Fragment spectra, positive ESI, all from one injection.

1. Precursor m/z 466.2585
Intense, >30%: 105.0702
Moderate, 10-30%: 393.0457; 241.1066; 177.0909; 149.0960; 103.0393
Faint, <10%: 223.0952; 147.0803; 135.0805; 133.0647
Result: Likely formula C28H32O5 ([M+NH4]+, ion C28H36NO5+). Estimated probability 0.83. Observed at 10.4 min.
Peak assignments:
  103.0393 C4H7O3+
  105.0702 C8H9+
  133.0647 C9H9O+
  147.0803 C10H11O+
  177.0909 C11H13O2+

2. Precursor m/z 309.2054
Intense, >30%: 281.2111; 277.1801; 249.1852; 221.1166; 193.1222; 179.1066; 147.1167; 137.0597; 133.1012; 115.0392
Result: Likely formula C18H28O4 ([M+H]+, ion C18H29O4+). Estimated probability 0.72. Observed at 10.5 min.
Peak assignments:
  115.0392 C5H7O3+
  137.0597 C8H9O2+
  147.1167 C11H15+
  179.1066 C11H15O2+
  193.1222 C12H17O2+
  249.1852 C16H25O2+ (C2H4O2 lost)
  277.1801 C17H25O3+ (CH4O lost)
  281.2111 C17H29O3+ (CO lost)

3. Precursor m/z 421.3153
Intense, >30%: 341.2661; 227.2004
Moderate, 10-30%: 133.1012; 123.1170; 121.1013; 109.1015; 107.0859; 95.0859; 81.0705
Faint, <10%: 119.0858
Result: Likely formula C22H44O7 ([M+H]+, ion C22H45O7+). Class: Fatty Acyls. This scan alone may not settle the call. Estimated probability 0.86. Observed at 10.6 min.
Candidates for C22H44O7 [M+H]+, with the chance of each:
  CCCCCCCCCCCC(=O)OCCOCCOCCOCCOCCO 40%
  other 60%
Peak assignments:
  81.0705 C6H9+
  95.0859 C7H11+
  107.0859 C8H11+
  109.1015 C8H13+
  119.0858 C9H11+
  123.1170 C9H15+
  227.2004 C14H27O2+

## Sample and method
Source given for the study: environmental samples
Acquired on: Q Exactive
Preparation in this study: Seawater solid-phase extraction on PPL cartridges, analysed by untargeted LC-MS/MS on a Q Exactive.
Extract: PPL solid-phase extraction
Material: coastal sea water DOM
Title: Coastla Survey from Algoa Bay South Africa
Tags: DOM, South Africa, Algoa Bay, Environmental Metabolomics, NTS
